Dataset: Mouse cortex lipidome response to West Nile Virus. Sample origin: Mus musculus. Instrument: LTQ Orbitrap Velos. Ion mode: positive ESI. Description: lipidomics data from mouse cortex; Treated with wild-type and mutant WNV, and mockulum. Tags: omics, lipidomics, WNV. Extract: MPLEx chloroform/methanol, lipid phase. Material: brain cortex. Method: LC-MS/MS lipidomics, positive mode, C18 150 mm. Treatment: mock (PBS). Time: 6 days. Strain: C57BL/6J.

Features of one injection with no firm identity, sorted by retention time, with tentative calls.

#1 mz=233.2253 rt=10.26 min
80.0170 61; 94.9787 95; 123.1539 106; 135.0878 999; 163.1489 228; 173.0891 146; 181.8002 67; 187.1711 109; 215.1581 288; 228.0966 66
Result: Composition C17H29+; not identified further. This scan alone may not settle the call. Much of the strong signal is not assigned to this ion.

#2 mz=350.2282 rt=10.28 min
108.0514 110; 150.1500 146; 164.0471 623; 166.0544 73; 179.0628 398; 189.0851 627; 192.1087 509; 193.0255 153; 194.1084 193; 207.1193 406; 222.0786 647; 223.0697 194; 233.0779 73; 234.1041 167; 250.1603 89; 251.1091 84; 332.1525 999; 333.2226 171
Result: Tentative composition C18H33NNaO4+. This scan alone may not settle the call. Much of the strong signal is not assigned to this ion.

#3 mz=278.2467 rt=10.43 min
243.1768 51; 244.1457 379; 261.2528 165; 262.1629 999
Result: Composition C18H32NO+; not identified further. This scan alone may not settle the call. Much of the strong signal is not assigned to this ion.

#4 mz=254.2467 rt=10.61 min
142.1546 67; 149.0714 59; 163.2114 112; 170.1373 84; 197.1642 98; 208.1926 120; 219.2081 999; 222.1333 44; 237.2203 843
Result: Tentative composition C16H32NO+.

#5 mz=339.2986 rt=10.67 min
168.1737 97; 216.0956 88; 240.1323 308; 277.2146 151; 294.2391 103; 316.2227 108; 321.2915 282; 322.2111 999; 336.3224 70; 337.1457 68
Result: Tentative composition C20H39N2O2+.

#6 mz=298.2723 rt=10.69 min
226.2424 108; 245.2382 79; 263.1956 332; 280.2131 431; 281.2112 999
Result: Tentative composition C18H36NO2+. Much of the strong signal is not assigned to this ion.

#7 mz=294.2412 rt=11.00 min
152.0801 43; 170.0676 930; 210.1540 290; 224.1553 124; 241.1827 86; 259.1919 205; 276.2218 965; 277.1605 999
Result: Composition C18H32NO2+; not identified further. This scan alone may not settle the call. Much of the strong signal is not assigned to this ion.

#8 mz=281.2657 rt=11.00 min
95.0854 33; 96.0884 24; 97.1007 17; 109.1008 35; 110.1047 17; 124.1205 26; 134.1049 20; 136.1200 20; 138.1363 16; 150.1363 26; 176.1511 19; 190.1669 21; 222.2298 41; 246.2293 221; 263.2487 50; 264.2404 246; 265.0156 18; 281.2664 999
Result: Tentative composition C18H34NO+. What was isolated is the M+1 isotope of that ion.

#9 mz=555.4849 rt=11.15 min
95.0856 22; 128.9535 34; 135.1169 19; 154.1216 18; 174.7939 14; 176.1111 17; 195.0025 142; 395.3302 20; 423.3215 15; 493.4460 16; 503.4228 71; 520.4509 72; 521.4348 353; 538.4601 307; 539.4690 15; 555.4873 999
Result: Tentative composition C36H63N2O2+. This ion alone may not settle the call.

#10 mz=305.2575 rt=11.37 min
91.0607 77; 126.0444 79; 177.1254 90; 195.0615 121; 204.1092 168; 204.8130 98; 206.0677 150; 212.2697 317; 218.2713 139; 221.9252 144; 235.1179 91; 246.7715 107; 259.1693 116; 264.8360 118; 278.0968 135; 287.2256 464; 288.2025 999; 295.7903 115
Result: Composition C19H33N2O+; not identified further. This scan alone may not settle the call.

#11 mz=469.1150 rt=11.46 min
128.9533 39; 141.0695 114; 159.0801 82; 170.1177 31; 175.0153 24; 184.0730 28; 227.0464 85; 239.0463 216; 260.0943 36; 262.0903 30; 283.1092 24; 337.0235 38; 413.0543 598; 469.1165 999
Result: Neutral losses: C4H8 to 413.0543. Small ions: 170.1177 C9H16NO2+, 141.0695 C11H9+.

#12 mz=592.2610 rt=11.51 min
110.0211 52 <C3H5NNaO2+>; 120.9659 212; 207.9976 999 <C3H8NNaO6P+>; 385.2730 295 <C25H37O3+>; 407.2549 126; 487.2191 44; 505.2315 167 <C25H39NaO7P+ (loss of C3H5NO2)>
Result: Likely the lipid LPS 22:6 (C28H44NO9P, [M+Na]+).

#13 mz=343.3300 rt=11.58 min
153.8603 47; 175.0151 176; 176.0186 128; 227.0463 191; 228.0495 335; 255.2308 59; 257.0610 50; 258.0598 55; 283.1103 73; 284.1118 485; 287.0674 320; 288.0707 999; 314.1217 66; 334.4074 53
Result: Tentative composition C20H43N2O2+. This scan alone may not settle the call. Much of the strong signal is not assigned to this ion.

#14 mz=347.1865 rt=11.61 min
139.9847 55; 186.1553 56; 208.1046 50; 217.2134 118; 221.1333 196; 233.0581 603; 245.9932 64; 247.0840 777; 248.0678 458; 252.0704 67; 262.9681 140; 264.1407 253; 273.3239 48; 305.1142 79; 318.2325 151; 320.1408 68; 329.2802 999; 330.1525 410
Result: Composition C20H28ClN2O+; not identified further. This scan alone may not settle the call. Much of the strong signal is not assigned to this ion.

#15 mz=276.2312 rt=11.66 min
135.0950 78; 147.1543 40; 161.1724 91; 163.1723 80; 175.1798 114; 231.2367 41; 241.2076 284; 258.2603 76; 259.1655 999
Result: Composition C18H30NO+; not identified further. This scan alone may not settle the call. Much of the strong signal is not assigned to this ion.

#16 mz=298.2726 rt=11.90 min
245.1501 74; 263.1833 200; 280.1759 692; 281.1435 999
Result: Composition C18H36NO2+; not identified further. Much of the strong signal is not assigned to this ion.

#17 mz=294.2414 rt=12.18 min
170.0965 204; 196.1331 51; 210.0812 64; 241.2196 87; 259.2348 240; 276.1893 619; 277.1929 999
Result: Tentative composition C18H32NO2+. Much of the strong signal is not assigned to this ion.

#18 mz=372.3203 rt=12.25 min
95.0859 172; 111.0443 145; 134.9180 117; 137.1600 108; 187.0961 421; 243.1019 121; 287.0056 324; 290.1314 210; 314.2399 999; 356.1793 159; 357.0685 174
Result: Small ions: 111.0443 C6H7O2+, 95.0859 C7H11+.

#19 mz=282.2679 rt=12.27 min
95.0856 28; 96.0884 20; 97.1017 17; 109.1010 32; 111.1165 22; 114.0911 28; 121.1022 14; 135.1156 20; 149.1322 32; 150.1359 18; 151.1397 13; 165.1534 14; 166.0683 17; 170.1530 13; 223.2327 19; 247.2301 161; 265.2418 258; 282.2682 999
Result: Neutral losses: NH3 to 265.2418.

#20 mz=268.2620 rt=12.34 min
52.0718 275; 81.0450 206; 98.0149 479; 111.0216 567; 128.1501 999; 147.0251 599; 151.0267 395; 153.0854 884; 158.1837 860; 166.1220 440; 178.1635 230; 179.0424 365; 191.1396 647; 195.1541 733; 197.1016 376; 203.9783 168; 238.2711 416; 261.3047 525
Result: Composition C17H34NO+; not identified further. This scan alone may not settle the call. Much of the strong signal is not assigned to this ion.

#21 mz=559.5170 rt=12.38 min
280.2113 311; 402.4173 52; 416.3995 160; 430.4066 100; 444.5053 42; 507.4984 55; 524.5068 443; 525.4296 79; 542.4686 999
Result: Tentative composition C36H67N2O2+. This scan alone may not settle the call. Much of the strong signal is not assigned to this ion.

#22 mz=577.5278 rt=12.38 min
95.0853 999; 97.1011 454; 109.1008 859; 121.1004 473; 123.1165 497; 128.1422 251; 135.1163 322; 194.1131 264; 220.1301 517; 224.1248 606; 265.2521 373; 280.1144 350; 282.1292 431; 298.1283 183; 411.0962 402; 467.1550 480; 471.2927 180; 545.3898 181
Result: Small ions: 135.1163 C10H15+, 123.1165 C9H15+, 121.1004 C9H13+, 109.1008 C8H13+, 97.1011 C7H13+, 95.0853 C7H11+.

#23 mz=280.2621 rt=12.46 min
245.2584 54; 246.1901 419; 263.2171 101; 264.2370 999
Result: Composition C18H34NO+; not identified further. This scan alone may not settle the call. Much of the strong signal is not assigned to this ion.

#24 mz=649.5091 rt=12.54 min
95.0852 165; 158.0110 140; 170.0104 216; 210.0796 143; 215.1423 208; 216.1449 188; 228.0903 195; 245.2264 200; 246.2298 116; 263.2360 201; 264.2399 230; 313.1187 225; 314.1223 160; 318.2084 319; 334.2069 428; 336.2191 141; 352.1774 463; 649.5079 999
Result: Small ions: 95.0852 C7H11+.

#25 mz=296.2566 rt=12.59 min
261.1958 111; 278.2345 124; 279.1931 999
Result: Tentative composition C18H34NO2+. This ion alone may not settle the call. Much of the strong signal is not assigned to this ion.
